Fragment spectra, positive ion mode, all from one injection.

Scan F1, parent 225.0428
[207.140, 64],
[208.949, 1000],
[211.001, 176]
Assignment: Likely inorganic or metal-containing ion. (p = 0.80). It comes off at 519 s.

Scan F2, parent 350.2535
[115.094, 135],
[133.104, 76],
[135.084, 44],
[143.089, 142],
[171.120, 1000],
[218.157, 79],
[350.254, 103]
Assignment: Ranked ion formulas (unconfirmed): C18H40NOS2+, score 0.14. It comes off at 487 s.

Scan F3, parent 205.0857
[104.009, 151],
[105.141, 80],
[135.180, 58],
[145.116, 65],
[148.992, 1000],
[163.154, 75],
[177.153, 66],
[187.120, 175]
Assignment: Ion formula probably C12H13O3+. This scan alone may not settle the call. Some main peaks are unassigned, so the spectrum may be mixed. It comes off at 485 s.

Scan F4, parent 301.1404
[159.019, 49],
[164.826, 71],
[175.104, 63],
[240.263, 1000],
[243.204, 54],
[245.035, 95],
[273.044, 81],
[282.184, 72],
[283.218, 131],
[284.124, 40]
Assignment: Ion formula probably C16H22NaO4+. This scan alone may not settle the call. Some main peaks are unassigned, so the spectrum may be mixed. It comes off at 512 s.

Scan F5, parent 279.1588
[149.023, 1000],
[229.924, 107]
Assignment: C16H23O4+; most likely C16H22O4 as [M+H]+. No structure assigned. (p = 0.92). It comes off at 501 s.
Possible structures for C16H22O4 [M+H]+ (probability): Dibutyl phthalate, CCCCOC(=O)c1ccccc1C(=O)OCCCC 30% | Diisobutyl phthalate, CC(C)COC(=O)c1ccccc1C(=O)OCC(C)C 8% | MEHP, CCCCC(CC)COC(=O)c1ccccc1C(=O)O 5% | Octyl hydrogen phthalate, CCCCCCCCOC(=O)c1ccccc1C(=O)O 5% | something else 52%
Fragment ions: m/z 149.023 C8H5O3+

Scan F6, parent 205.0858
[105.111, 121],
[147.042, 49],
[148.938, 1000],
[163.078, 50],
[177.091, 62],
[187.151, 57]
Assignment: Ion formula probably C12H13O3+. This scan alone may not settle the call. Some main peaks are unassigned, so the spectrum may be mixed. It comes off at 475 s.

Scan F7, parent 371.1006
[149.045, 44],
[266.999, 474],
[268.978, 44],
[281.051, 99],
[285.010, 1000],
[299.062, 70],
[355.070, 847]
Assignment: Likely siloxane background ion. This scan alone may not settle the call. (p = 0.93). It comes off at 520 s.

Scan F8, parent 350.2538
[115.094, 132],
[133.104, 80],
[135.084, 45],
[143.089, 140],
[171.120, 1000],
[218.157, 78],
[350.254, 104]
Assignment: Ranked ion formulas (unconfirmed): C18H40NOS2+, score 0.15. It comes off at 504 s.

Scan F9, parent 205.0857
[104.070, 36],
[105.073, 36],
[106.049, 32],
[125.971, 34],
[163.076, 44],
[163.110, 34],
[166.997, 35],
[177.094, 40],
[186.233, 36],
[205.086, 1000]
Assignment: Ion formula probably C12H13O3+. This scan alone may not settle the call. It comes off at 485 s.

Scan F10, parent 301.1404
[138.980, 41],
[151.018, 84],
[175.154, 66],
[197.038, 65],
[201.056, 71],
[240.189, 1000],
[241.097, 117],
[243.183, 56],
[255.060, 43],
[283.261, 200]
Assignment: The ion is C16H22NaO4+. This ion alone may not settle the call. Some main peaks are unassigned, so the spectrum may be mixed. It comes off at 502 s.

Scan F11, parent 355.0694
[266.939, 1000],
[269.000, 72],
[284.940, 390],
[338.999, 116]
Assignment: Likely siloxane background ion. This scan alone may not settle the call. (p = 0.90). It comes off at 521 s.

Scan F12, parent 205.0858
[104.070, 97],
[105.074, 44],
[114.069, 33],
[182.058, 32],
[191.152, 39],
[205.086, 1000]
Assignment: Ion formula probably C12H13O3+. This scan alone may not settle the call. It comes off at 474 s.

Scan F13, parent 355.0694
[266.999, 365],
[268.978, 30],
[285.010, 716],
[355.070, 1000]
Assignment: Likely siloxane background ion. (p = 0.95). It comes off at 520 s.

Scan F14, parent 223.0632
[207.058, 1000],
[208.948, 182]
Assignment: Likely siloxane background ion. This scan alone may not settle the call. (p = 0.93). It comes off at 518 s.

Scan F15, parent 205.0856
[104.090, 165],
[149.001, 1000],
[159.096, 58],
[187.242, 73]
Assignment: Ion formula probably C12H13O3+. This scan alone may not settle the call. Some main peaks are unassigned, so the spectrum may be mixed. It comes off at 494 s.

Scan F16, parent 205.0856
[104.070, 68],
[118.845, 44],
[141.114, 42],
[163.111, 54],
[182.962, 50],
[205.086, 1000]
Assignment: Ion formula probably C12H13O3+. This scan alone may not settle the call. It comes off at 494 s.

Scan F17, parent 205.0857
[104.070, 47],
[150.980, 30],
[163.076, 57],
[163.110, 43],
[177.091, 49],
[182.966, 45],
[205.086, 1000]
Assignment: Ion formula probably C12H13O3+. This scan alone may not settle the call. It comes off at 503 s.

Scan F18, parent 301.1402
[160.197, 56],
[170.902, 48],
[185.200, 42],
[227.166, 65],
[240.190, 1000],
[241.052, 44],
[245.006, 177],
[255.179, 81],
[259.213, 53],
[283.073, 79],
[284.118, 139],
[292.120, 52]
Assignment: The ion is C16H22NaO4+. This ion alone may not settle the call. Some main peaks are unassigned, so the spectrum may be mixed. It comes off at 493 s.

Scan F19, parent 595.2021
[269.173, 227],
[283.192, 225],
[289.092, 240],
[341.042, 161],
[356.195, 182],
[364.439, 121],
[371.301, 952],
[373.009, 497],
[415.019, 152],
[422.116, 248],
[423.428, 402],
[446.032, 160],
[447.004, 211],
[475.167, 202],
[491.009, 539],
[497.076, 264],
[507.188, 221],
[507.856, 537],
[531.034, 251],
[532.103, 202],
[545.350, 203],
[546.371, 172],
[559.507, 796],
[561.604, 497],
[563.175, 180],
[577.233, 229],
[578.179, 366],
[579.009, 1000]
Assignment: Precursor loses NH3 to 578.179, CH4O to 563.175. It comes off at 525 s.

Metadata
Instrument: LTQ Velos ETD
Run type: blank
Method: LC-MS/MS lipidomics positive mode
Data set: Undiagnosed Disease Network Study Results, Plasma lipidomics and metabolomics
